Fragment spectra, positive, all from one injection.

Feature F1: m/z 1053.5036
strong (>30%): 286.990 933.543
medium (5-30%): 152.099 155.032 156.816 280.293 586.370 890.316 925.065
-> Tentative composition C51H82KO20+.
Annotated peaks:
  m/z 933.543 C47H81O18+
Ranked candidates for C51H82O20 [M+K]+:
  0.17 Pennogenin rahamnosyl chacotrioside, CC1CCC2(OC1)OC1CC3C4CC=C5CC(OC6OC(CO)C(OC7OC(C)C(OC8OC(C)C(O)C(O)C8O)C(O)C7O)C(O)C6OC6OC(C)C(O)C(O)C6O)CCC5(C)C4CCC3(C)C1C2C
  0.09 CC1CCC2(OC1)OC1CC3C4CC=C5CC(OC6OC(CO)C(OC7OC(C)C(O)C(O)C7OC7OC(C)C(O)C(O)C7O)C(OC7OC(C)C(O)C(O)C7O)C6O)CCC5(C)C4CCC3(C)C1C2C
  0.08 CC1CCC2(OC1)OC1CC3C4CC=C5CC(OC6OC(C)C(OC7OC(C)C(O)C(O)C7O)C(OC7OC(C)C(O)C(O)C7O)C6OC6OC(CO)C(O)C(O)C6O)CCC5(C)C4CCC3(C)C1C2C
  0.07 CC1CCC2(OC1)OC1CC3C4CC=C5CC(OC6OC(CO)C(OC7OC(C)C(O)C(O)C7O)C(O)C6OC6OC(C)C(OC7OC(C)C(O)C(O)C7O)C(O)C6O)CCC5(C)C4CCC3(C)C1C2C
  0.59 none of these

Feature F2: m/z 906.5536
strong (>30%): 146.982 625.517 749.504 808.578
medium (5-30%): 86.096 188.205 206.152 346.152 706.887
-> Mass differences fit H3PO4 to 808.578. Low-mass fragments fit 86.096 C5H12N+. No formula scored well. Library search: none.

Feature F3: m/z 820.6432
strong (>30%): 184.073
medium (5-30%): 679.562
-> Ion C45H91NO9P+, likely [M+H]+ of C45H90NO9P; structure open. Likely class: Glycerophospholipids.
Annotated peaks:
  m/z 679.562 C38H80O7P+
  m/z 184.073 C5H15NO4P+

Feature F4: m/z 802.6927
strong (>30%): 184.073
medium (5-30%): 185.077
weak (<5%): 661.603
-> A weak lead: SM 41:1;O2, C46H93N2O6P, [M+H]+. What was isolated is the M+1 isotope of that ion.

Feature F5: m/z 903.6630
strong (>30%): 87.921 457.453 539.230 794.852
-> Tentative composition C59H92KO4+. This ion alone may not settle the call. Some main peaks are unassigned, so the spectrum may be mixed.

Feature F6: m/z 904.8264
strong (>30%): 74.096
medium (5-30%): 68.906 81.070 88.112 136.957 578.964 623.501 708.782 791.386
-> Low-mass fragments fit 88.112 C5H14N+, 81.070 C6H9+, 74.096 C4H12N+. No formula scored well. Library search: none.

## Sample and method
Organism or sample type: Homo sapiens
Mass spectrometer: Thermo Q Exactive Orbitrap
Material: LNCaP AI cells
Strain: LNCaP AI
Extract: butanol-methanol (1:1)
Method: positive polarity, reversed-phase C18
This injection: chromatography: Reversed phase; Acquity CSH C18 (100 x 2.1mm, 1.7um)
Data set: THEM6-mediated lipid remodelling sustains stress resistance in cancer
